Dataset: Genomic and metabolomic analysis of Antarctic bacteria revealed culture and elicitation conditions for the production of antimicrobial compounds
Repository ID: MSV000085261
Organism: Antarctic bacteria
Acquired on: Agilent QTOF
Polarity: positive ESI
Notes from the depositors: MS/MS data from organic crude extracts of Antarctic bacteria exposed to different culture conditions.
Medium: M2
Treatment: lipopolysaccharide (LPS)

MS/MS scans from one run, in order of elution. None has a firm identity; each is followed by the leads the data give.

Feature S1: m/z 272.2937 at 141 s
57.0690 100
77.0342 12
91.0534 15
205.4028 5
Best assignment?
Tentative composition C17H38NO+. This scan alone may not settle the call. (p = 0.77).
Peak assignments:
57.0690 = C4H9+

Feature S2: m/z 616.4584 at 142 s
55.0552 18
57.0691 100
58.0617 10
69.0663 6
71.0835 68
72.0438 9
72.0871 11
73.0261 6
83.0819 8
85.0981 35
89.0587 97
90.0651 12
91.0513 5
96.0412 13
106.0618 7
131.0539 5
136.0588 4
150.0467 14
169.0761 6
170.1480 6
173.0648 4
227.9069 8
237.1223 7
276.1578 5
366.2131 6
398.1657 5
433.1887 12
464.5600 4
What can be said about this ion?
Tentative composition C30H66NO11+. This scan alone may not settle the call. (p = 0.69).
Peak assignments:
276.1578 = C16H22NO3+
89.0587 = C4H9O2+
57.0691 = C4H9+
55.0552 = C4H7+
Ranked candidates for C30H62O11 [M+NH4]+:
CCCCCCCCCCOCCOCCOCCOCCOCCOCCOCCOCCOCCOCCO, p=30%
not listed, p=70%

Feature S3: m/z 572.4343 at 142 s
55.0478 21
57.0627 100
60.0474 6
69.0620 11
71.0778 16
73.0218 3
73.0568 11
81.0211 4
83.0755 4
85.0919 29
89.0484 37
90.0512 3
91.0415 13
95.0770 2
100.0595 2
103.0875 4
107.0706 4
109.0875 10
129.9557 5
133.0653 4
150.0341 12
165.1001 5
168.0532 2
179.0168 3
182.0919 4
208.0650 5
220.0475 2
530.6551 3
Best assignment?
Tentative composition C28H62NO10+. This scan alone may not settle the call. Some main peaks are unassigned, so the spectrum may be mixed.

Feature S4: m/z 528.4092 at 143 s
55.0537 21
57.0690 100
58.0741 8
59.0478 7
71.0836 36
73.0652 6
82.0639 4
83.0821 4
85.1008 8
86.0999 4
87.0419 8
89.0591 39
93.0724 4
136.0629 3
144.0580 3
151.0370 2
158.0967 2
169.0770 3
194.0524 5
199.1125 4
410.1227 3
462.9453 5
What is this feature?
Tentatively CCCCCCCCCCOCCOCCOCCOCCOCCOCCOCCOCCO or a related isomer (C26H54O9, [M+NH4]+). Class: Organooxygen compounds. (p = 0.62).
Peak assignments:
89.0591 = C4H9O2+
85.1008 = C6H13+
73.0652 = C4H9O+
59.0478 = C3H7O+
57.0690 = C4H9+
55.0537 = C4H7+
Ranked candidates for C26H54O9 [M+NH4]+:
CCCCCCCCCCOCCOCCOCCOCCOCCOCCOCCOCCO, p=62%
not listed, p=38%

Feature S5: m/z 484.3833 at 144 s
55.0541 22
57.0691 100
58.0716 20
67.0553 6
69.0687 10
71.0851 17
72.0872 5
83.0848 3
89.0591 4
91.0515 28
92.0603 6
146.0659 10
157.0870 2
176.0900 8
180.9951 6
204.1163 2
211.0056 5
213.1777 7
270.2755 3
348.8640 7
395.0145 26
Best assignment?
Tentatively CCCCCCCCCCOCCOCCOCCOCCOCCOCCOCCO or a related isomer (C24H50O8, [M+NH4]+). Class: Organooxygen compounds. This scan alone may not settle the call. (p = 0.54).
Peak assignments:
176.0900 = C7H14NO4+
89.0591 = C4H9O2+
71.0851 = C5H11+
69.0687 = C5H9+
67.0553 = C5H7+
57.0691 = C4H9+
55.0541 = C4H7+
Ranked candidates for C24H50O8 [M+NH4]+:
CCCCCCCCCCOCCOCCOCCOCCOCCOCCOCCO, p=54%
CC(C)CCCCCCCOCCOCCOCCOCCOCCOCCOCCO, p=3%
not listed, p=43%

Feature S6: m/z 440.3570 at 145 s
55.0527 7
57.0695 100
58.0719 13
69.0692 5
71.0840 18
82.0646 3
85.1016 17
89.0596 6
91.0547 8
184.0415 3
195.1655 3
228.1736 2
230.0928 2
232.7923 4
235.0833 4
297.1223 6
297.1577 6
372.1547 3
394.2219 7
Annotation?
Likely formula C22H46O7 ([M+NH4]+, ion C22H50NO7+). Class: Organooxygen compounds. (p = 0.81).
Peak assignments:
91.0547 = C7H7+
89.0596 = C4H9O2+
85.1016 = C6H13+
71.0840 = C5H11+
69.0692 = C5H9+
57.0695 = C4H9+
55.0527 = C4H7+
Ranked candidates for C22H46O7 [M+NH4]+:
CCCCCCCCCCOCCOCCOCCOCCOCCOCCO, p=50%
not listed, p=50%

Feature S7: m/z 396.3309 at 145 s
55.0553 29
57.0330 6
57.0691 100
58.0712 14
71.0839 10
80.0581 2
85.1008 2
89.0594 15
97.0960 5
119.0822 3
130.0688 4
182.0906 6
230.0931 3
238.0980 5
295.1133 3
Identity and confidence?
Tentative composition C20H46NO6+. (p = 0.68).
Peak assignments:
89.0594 = C4H9O2+
71.0839 = C5H11+
57.0691 = C4H9+
57.0330 = C3H5O+
55.0553 = C4H7+
Ranked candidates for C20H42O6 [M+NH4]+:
2-[2-[2-[2-(2-decoxyethoxy)ethoxy]ethoxy]ethoxy]ethanol, CCCCCCCCCCOCCOCCOCCOCCOCCO, p=16%
CCCCC(CC)CCCOCCOCCOCCOCCOCCO, p=6%
CCCCCCC(C)CCOCCOCCOCCOCCOCCO, p=4%
not listed, p=74%

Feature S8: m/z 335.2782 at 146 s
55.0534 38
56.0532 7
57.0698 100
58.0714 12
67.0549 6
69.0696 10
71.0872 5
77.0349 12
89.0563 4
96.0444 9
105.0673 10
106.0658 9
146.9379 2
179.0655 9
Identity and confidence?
Likely formula C18H38O5 ([M+H]+, ion C18H39O5+). Class: Organooxygen compounds. This scan alone may not settle the call. (p = 0.92).
Peak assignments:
69.0696 = C5H9+
67.0549 = C5H7+
57.0698 = C4H9+
55.0534 = C4H7+
Ranked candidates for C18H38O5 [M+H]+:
2-[2-[2-(2-decoxyethoxy)ethoxy]ethoxy]ethanol, CCCCCCCCCCOCCOCCOCCOCCO, p=42%
2-[2-[2-[2-(3-methylnonoxy)ethoxy]ethoxy]ethoxy]ethanol, CCCCCCC(C)CCOCCOCCOCCOCCO, p=5%
not listed, p=53%

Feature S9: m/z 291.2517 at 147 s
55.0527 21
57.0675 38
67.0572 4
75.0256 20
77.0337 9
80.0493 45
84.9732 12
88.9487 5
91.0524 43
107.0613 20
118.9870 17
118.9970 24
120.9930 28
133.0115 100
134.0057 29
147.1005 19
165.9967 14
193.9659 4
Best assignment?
Tentative composition C16H35O4+. This scan alone may not settle the call. Some main peaks are unassigned, so the spectrum may be mixed.

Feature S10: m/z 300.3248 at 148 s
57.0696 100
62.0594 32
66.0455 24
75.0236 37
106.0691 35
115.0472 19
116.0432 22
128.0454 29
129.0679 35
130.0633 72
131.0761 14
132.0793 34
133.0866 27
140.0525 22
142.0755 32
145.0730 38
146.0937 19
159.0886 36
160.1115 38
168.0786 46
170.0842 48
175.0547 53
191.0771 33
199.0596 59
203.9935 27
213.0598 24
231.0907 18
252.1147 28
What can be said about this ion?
Tentative composition C19H42NO+. This scan alone may not settle the call. Some main peaks are unassigned, so the spectrum may be mixed.

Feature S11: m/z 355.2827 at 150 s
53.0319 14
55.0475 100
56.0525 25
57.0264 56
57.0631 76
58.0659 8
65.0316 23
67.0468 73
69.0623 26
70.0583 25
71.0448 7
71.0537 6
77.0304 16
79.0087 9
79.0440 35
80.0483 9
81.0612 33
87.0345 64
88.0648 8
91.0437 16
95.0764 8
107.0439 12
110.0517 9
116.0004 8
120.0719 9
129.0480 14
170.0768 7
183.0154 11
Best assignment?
Tentative composition C21H39O4+. This scan alone may not settle the call. Some main peaks are unassigned, so the spectrum may be mixed.

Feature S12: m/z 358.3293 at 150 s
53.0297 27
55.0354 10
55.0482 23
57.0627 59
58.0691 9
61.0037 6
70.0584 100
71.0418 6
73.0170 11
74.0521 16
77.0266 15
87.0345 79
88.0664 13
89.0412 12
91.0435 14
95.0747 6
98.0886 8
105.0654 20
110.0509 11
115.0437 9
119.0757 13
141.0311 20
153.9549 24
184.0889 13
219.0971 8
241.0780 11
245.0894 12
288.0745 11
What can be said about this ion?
The ion is C21H44NO3+. This scan alone may not settle the call. Some main peaks are unassigned, so the spectrum may be mixed.

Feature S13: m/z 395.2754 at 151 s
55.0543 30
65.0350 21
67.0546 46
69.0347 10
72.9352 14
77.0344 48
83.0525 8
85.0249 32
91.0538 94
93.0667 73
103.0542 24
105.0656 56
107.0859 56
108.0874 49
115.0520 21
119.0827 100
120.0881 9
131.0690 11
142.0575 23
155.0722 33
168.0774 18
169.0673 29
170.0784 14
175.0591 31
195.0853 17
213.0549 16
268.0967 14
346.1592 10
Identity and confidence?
Tentative composition C23H39O5+. This scan alone may not settle the call. Some main peaks are unassigned, so the spectrum may be mixed.

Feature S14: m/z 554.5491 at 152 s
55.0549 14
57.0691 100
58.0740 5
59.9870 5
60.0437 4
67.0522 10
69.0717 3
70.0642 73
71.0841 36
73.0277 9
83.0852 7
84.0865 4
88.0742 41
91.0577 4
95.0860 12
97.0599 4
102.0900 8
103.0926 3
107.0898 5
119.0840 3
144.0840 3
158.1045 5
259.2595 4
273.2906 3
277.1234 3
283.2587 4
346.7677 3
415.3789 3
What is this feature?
Tentative composition C35H72NO3+. (p = 0.88).
Peak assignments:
95.0860 = C7H11+
83.0852 = C6H11+
73.0277 = C3H5O2+
71.0841 = C5H11+
57.0691 = C4H9+
55.0549 = C4H7+

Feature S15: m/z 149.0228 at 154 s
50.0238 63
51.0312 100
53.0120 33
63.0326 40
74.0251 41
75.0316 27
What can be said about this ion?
Tentative composition C8H5O3+. Some main peaks are unassigned, so the spectrum may be mixed.

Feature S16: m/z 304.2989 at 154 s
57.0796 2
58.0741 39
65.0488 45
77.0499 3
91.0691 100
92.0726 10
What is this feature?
The ion is C21H38N+. Some main peaks are unassigned, so the spectrum may be mixed.

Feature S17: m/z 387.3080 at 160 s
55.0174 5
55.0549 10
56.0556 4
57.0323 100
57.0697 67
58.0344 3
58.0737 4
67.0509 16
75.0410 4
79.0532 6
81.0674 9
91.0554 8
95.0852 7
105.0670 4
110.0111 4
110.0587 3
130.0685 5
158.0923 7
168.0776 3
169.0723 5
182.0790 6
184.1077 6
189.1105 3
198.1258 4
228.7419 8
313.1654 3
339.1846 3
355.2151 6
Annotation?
Tentative composition C22H43O5+.
Peak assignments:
95.0852 = C7H11+
91.0554 = C7H7+
79.0532 = C6H7+
57.0697 = C4H9+
57.0323 = C3H5O+
55.0549 = C4H7+
55.0174 = C3H3O+

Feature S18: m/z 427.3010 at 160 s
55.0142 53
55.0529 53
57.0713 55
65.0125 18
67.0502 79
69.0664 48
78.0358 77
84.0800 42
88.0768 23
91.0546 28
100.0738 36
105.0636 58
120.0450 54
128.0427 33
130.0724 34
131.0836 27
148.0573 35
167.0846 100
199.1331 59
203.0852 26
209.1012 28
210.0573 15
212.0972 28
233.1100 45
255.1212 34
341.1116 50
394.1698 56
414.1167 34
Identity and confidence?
Fragments with one fitting formula: 91.0546 C7H7+, 88.0768 C4H10NO+, 84.0800 C5H10N+, 57.0713 C4H9+, 55.0529 C4H7+.

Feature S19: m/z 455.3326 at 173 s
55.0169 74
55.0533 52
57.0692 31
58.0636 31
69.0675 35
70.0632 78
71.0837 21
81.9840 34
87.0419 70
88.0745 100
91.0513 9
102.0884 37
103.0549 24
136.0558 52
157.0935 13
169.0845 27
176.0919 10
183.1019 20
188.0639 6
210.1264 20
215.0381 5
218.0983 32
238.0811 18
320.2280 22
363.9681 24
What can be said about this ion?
Fragments with one fitting formula: 88.0745 C4H10NO+, 71.0837 C5H11+, 58.0636 C3H8N+, 57.0692 C4H9+, 55.0533 C4H7+, 55.0169 C3H3O+.
